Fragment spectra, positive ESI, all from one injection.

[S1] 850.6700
30-100%	709.6440 [C48H85O3+], 791.6331 [C48H88O6P+ (C2H5NO lost)]
10-30%	184.0170 [C7H7NO3P+], 651.5672, 792.6499
0-10%	790.7166
Annotation: Best ion formula, uncertain: C50H93NO7P+. This scan alone may not settle the call. Estimated probability 0.70. RT = 57.0 min

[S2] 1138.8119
30-100%	652.6537 [C42H86NO3+], 976.8207
10-30%	634.7421, 814.7264
0-10%	653.4468, 1120.8470
Annotation: Best ion formula, uncertain: C60H116NO18+. This scan alone may not settle the call. Estimated probability 0.70. RT = 57.1 min

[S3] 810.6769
30-100%	630.6512 [C43H84NO+], 648.6371 [C46H82N+]
10-30%	632.6458
0-10%	264.2407, 384.4073, 618.6793, 631.3745
Annotation: C48H92NO8+; most likely C48H91NO8 as [M+H]+. No structure assigned. This scan alone may not settle the call. Estimated probability 0.90. RT = 57.1 min

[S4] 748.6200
30-100%	184.0123
10-30%	364.2072, 385.2627, 607.5699 [C39H75O4+]
0-10%	185.0057, 390.2896, 730.5297
Annotation: Best ion formula, uncertain: C42H87NO7P+. This scan alone may not settle the call. Estimated probability 0.74. RT = 57.1 min

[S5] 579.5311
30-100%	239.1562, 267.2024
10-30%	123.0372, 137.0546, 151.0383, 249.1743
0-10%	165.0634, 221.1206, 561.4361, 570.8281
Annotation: The ion is C37H71O4+. This scan alone may not settle the call. RT = 57.2 min

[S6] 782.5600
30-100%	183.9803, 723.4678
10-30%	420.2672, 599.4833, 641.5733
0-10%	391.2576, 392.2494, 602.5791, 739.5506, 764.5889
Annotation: Best ion formula, uncertain: C42H82NNaO8P+. This scan alone may not settle the call. Some main peaks are unassigned, so the spectrum may be mixed. RT = 57.2 min

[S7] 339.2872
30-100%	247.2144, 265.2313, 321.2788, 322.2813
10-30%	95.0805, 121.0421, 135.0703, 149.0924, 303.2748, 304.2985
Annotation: The ion is C21H39O3+. This scan alone may not settle the call. Some main peaks are unassigned, so the spectrum may be mixed. RT = 57.3 min

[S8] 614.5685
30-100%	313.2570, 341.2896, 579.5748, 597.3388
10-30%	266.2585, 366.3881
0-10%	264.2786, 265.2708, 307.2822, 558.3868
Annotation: Best ion formula, uncertain: C37H76NO5+. This scan alone may not settle the call. Estimated probability 0.80. RT = 57.3 min

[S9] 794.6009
30-100%	183.9992 [C3H7NO6P+], 653.5743
10-30%	735.5372 [C43H76O7P+ (C3H9N lost)]
0-10%	185.0053, 434.3732, 523.4846 [C37H63O+], 614.6583, 670.6991, 736.6052, 776.6787
Annotation: Tentatively the lipid PC O-38:5 (C46H84NO7P, [M+H]+). This scan alone may not settle the call. Estimated probability 0.64. RT = 57.4 min

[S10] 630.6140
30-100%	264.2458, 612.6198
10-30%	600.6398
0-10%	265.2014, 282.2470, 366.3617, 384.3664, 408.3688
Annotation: The ion is C42H80NO2+. This scan alone may not settle the call. RT = 57.4 min

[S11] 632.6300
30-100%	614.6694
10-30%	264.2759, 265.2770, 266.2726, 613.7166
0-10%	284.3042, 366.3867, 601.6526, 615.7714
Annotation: The ion is C42H82NO2+. This scan alone may not settle the call. Some main peaks are unassigned, so the spectrum may be mixed. RT = 57.4 min

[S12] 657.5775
30-100%	313.2366 [C18H33O4+], 387.2851 [C25H39O3+], 389.3028 [C25H41O3+], 440.3988, 639.6024
10-30%	295.2285 [C18H31O3+], 439.3750 [C27H51O4+], 640.6203
0-10%	215.1429 [C15H19O+], 369.2869
Annotation: The ion is C43H77O4+. This scan alone may not settle the call. Estimated probability 0.98. RT = 57.5 min

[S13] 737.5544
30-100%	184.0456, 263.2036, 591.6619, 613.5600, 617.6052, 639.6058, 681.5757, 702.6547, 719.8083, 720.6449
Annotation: Best ion formula, uncertain: C42H78N2O6P+. This scan alone may not settle the call. Some main peaks are unassigned, so the spectrum may be mixed. RT = 57.6 min

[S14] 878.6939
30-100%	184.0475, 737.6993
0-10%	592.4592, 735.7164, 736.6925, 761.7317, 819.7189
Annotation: Best ion formula, uncertain: C52H97NO7P+. This scan alone may not settle the call. Estimated probability 0.65. RT = 57.7 min

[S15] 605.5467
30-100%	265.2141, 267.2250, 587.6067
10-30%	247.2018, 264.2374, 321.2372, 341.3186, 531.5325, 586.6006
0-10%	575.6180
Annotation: The ion is C39H73O4+. This scan alone may not settle the call. RT = 57.8 min

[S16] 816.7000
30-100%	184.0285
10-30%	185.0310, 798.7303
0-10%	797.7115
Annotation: Best ion formula, uncertain: C47H96N2O6P+. The selected precursor is its M+1 isotope peak. Estimated probability 0.78. RT = 57.9 min

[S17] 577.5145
30-100%	239.1299, 265.2122 [C17H29O2+], 321.2412 [C20H33O3+]
10-30%	237.2144, 247.1852, 503.4796 [C34H63O2+ (C3H6O2 lost)], 559.4677
0-10%	135.0307, 149.0384, 521.4503 [C33H61O4+ (C4H8 lost)]
Annotation: Best ion formula, uncertain: C37H69O4+. This scan alone may not settle the call. Estimated probability 0.74. RT = 58.0 min

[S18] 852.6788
30-100%	184.0064 [C3H6NO8+], 711.6359
10-30%	792.6172
0-10%	566.4576, 653.5881, 710.6527, 793.6022, 794.6752, 808.5776
Annotation: Tentatively the lipid HexCer 42:0;O3 (C48H95NO9, [M+Na]+). This ion alone may not settle the call. Estimated probability 0.68. RT = 58.0 min

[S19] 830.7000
30-100%	668.6473 [C42H86NO4+]
10-30%	183.9933, 689.6276 [C41H85O7+]
0-10%	184.9662, 669.3159, 771.5165, 812.7670
Annotation: C48H96NO9+; most likely C48H95NO9 as [M+H]+. No structure assigned. Estimated probability 0.82. RT = 58.1 min

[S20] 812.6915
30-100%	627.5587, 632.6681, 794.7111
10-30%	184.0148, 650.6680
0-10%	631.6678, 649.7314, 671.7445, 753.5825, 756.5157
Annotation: The ion is C48H94NO8+. This scan alone may not settle the call. RT = 58.2 min

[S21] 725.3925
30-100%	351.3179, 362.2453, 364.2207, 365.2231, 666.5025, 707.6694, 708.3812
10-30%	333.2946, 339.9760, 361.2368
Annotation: Unknown. RT = 58.2 min

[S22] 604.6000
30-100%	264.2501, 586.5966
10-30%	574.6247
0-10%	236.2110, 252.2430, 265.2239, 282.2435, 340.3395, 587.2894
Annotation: Best ion formula, uncertain: C40H78NO2+. This scan alone may not settle the call. Some main peaks are unassigned, so the spectrum may be mixed. RT = 58.2 min

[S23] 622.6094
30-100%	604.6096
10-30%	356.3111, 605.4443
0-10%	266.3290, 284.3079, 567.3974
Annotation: Best ion formula, uncertain: C40H80NO3+. RT = 58.2 min

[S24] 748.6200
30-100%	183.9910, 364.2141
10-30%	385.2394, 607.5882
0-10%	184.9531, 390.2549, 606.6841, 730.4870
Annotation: Best ion formula, uncertain: C42H87NO7P+. This scan alone may not settle the call. RT = 58.3 min

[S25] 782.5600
30-100%	183.9769, 723.4833 [C39H73NaO8P+ (C3H9N lost)]
10-30%	599.4871, 641.5869 [C41H78NaO3+]
0-10%	392.2567, 420.3120 [C25H42NO4+], 602.5771, 627.5334, 724.5029, 764.5770
Annotation: Best ion formula, uncertain: C42H82NNaO8P+. This scan alone may not settle the call. Estimated probability 0.69. RT = 58.3 min

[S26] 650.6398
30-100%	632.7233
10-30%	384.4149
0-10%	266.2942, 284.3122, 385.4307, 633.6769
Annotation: Best ion formula, uncertain: C42H84NO3+. This scan alone may not settle the call. RT = 58.4 min

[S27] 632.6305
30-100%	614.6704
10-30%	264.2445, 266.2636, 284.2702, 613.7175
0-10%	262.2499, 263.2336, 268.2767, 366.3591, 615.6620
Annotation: Best ion formula, uncertain: C42H82NO2+. This scan alone may not settle the call. RT = 58.5 min

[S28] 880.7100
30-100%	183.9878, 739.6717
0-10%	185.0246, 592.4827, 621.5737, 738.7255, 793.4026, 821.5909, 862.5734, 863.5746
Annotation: Best ion formula, uncertain: C52H99NO7P+. This scan alone may not settle the call. RT = 58.5 min

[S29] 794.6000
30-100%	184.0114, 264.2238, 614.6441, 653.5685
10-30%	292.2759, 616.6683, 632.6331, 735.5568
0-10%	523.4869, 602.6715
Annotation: The ion is C46H85NO7P+. This scan alone may not settle the call. RT = 58.6 min

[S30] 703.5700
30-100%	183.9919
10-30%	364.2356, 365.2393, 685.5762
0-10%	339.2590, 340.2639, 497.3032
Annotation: Candidate ion formulas, none certain: C39H80N2O6P+ (76% of fragment height). RT = 58.7 min

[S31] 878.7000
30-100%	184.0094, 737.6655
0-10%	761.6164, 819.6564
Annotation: Best ion formula, uncertain: C52H97NO7P+. This scan alone may not settle the call. RT = 58.8 min

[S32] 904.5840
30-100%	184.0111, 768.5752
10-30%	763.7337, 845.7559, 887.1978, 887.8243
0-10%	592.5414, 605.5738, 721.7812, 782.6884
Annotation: Best ion formula, uncertain: C47H87NO13P+. This scan alone may not settle the call. Estimated probability 0.74. RT = 58.9 min

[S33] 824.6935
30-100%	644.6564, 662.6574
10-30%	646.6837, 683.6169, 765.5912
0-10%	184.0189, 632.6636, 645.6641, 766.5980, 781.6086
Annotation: Best ion formula, uncertain: C49H94NO8+. This scan alone may not settle the call. RT = 58.9 min

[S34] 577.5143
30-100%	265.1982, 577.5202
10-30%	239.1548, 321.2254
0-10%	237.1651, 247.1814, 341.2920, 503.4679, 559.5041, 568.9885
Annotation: Best ion formula, uncertain: C37H69O4+. This scan alone may not settle the call. RT = 59.1 min

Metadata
Species: Homo sapiens
Instrument: LTQ Orbitrap Velos
Preparation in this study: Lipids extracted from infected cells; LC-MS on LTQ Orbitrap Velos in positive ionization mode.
Dose: MOI 5
Treatment: mock infection
Material: cells
Strain: 2B4
Time: 12 h post-infection
Method: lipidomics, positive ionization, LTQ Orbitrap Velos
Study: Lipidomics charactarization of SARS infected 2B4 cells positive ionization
Tags: proteomics
Repository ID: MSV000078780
